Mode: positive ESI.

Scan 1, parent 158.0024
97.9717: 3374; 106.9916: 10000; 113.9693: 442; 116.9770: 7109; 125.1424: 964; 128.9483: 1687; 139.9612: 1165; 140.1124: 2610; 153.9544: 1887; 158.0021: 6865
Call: Likely inorganic or metal-containing ion. This scan alone may not settle the call. RT = 0.8 min

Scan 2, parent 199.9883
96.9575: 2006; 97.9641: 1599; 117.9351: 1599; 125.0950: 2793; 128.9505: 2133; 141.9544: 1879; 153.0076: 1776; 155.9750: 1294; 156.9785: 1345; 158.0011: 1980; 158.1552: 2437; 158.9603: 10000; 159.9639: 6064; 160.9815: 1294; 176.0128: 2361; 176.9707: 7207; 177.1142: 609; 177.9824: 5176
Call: Likely inorganic or metal-containing ion. This scan alone may not settle the call. RT = 1.0 min

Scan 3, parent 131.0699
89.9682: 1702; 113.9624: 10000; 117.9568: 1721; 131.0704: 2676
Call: Best ion formula, uncertain: C6H11O3+. This scan alone may not settle the call. Some main peaks are unassigned, so the spectrum may be mixed. RT = 1.0 min

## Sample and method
Species: Homo sapiens
Mass spectrometer: maXis
Study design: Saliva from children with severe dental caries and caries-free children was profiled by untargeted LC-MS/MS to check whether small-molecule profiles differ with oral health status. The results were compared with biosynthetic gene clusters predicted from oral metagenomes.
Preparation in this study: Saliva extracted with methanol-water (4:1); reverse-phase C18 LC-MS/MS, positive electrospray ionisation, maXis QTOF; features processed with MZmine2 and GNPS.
Clinical group: severe dental caries
Dentition stage: Primary
Method: C18 reverse phase, ESI positive, maXis
Extract: methanol-water (4:1)
Material: saliva
Study: Children Saliva
